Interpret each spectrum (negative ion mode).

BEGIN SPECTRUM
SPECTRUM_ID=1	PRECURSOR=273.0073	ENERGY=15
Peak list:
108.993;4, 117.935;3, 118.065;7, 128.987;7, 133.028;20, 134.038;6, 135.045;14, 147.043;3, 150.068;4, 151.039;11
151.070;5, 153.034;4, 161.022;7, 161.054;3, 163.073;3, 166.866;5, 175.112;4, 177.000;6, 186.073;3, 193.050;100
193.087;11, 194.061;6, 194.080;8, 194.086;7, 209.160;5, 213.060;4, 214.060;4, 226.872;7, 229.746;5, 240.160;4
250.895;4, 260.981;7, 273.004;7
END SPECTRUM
Likely formula C10H10O7S ([M-H]-, ion C10H9O7S-). Estimated probability 0.83. Eluted at 3.7 min.
Ranked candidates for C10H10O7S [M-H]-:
- ferulic acid 4-sulfate, COc1cc(C=CC(=O)O)ccc1OS(=O)(=O)O, p=7%
- methyl 3-(4-hydroxy-3-sulfooxyphenyl)prop-2-enoate, COC(=O)C=Cc1ccc(O)c(OS(=O)(=O)O)c1, p=7%
- Isoferulic acid 3-sulfate, COc1ccc(C=CC(=O)O)cc1OS(=O)(=O)O, p=3%
- something else, p=83%
Peak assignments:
- 193.050 C10H9O4-
- 135.045 C8H7O2-
- 133.028 C8H5O2-

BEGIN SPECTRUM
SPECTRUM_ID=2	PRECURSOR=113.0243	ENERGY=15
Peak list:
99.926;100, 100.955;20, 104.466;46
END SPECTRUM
Ion formula probably C5H5O3-. Possibly formed in the source. Much of the strong signal is not assigned to this ion. Eluted at 3.8 min.

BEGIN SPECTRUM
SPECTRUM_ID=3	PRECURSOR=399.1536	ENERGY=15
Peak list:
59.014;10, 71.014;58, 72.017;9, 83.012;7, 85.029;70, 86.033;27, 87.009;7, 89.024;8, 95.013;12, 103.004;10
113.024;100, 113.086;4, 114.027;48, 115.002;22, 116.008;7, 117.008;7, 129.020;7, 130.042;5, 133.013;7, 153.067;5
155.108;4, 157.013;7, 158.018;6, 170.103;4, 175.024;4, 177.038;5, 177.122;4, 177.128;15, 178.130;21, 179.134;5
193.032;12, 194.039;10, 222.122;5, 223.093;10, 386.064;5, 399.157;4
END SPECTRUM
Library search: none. Formula: undetermined. Eluted at 3.9 min.

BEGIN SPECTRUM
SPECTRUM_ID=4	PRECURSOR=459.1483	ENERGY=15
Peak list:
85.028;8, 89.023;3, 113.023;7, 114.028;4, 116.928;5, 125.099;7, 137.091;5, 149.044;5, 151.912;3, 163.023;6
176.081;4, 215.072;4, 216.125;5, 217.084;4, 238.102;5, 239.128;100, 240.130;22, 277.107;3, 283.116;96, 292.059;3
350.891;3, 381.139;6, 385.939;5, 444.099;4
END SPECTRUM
Ion formula probably C20H27O12-. This scan alone may not settle the call. Eluted at 3.9 min.

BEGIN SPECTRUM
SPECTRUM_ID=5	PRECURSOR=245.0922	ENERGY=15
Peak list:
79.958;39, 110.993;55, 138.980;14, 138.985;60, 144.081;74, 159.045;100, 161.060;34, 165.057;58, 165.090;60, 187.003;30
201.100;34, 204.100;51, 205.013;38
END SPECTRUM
Ion formula probably C13H13N2O3-. This scan alone may not settle the call. Much of the strong signal is not assigned to this ion. Eluted at 3.9 min.

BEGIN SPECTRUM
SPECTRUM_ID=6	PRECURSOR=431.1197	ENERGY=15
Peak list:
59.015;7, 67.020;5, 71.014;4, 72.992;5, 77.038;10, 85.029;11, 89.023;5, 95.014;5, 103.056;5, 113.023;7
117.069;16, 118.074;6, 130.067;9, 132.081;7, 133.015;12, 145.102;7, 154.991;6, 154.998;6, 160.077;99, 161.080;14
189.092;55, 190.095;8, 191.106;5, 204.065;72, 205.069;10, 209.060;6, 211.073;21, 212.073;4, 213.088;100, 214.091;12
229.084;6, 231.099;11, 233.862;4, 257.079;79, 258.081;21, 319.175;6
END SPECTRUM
Ion formula probably C18H23O12-. This spectrum alone may not be enough to confirm it. Much of the strong signal is not assigned to this ion. Eluted at 4.0 min.

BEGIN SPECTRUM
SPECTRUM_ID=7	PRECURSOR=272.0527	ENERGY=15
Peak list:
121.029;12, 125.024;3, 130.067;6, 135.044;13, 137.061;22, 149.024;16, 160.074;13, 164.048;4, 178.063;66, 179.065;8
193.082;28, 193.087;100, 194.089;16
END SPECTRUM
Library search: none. Candidate ion formulas, none certain: C10H14N3O2S2- 0.44. Eluted at 4.0 min.

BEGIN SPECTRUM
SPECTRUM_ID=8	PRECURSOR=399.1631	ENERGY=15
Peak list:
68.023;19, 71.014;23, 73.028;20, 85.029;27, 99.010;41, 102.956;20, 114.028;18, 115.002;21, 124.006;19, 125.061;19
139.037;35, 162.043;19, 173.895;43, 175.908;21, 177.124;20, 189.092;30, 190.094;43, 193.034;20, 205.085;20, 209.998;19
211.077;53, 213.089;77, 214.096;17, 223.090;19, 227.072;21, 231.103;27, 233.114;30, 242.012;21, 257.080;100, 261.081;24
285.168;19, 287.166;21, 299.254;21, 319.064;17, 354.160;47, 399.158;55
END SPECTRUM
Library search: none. Formula: undetermined. Eluted at 4.0 min.

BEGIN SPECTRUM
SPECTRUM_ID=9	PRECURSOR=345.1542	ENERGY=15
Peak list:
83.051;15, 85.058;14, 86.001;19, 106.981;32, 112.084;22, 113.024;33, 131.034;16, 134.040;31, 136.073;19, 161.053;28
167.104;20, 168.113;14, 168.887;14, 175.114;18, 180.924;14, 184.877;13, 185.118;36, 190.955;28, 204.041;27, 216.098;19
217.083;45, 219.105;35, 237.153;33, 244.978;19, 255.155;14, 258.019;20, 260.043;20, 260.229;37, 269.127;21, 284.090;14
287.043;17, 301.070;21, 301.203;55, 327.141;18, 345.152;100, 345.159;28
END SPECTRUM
Ion formula probably C16H25O8-. This scan alone may not settle the call. Much of the strong signal is not assigned to this ion. Eluted at 4.1 min.

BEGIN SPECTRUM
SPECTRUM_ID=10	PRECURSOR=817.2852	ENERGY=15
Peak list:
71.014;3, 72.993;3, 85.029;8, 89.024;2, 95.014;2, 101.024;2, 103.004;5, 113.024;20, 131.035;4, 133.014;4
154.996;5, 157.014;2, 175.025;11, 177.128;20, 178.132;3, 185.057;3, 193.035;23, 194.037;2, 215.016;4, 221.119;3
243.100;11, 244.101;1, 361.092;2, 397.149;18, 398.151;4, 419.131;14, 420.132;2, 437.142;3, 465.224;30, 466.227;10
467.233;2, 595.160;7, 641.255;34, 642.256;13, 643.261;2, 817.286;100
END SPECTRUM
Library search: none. Formula: undetermined. Mass differences fit C6H8O6 to 641.255. Eluted at 4.1 min.

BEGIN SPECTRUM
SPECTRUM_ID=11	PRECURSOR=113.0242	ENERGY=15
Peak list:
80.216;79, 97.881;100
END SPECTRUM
Ion formula probably C5H5O3-. Possibly formed in the source. Much of the strong signal is not assigned to this ion. Eluted at 4.1 min.

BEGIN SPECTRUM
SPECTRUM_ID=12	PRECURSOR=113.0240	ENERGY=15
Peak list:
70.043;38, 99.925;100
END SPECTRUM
Ion formula probably C5H5O3-. Possibly formed in the source. Much of the strong signal is not assigned to this ion. Eluted at 4.3 min.

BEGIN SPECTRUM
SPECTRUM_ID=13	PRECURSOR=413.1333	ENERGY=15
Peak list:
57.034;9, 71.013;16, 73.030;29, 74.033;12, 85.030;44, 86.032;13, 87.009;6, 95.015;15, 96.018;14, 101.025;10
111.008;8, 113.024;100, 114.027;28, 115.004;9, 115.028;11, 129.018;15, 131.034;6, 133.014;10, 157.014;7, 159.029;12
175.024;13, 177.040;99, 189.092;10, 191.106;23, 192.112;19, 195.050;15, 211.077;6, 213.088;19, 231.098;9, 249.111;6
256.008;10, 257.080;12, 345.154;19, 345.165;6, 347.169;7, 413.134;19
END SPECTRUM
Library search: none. Formula: undetermined. Eluted at 4.3 min.

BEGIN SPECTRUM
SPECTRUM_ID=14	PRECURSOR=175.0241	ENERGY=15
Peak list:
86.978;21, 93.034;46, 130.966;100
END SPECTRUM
Ion formula probably C6H7O6-. Another ion of the same compound would help confirm this. Much of the strong signal is not assigned to this ion. Eluted at 4.4 min.

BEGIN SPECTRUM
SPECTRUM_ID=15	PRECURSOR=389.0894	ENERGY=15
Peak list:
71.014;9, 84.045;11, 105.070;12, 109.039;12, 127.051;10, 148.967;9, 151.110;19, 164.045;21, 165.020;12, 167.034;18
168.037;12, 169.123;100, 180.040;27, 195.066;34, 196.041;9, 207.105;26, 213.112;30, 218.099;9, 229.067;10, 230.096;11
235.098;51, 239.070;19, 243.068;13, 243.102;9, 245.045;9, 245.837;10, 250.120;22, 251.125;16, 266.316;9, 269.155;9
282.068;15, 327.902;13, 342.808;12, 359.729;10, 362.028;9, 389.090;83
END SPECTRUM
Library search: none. Formula: undetermined. Eluted at 4.5 min.

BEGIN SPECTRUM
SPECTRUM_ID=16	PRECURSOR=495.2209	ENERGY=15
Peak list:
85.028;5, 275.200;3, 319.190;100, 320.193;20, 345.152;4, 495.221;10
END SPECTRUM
Likely formula C25H36O10 ([M-H]-, ion C25H35O10-). Estimated probability 0.87. Eluted at 4.5 min.
Peak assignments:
- 495.221 C25H35O10- (precursor)
- 319.190 C19H27O4-
- 85.028 C4H5O2-

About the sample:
Acquired on: Waters SYNAPT G2-S
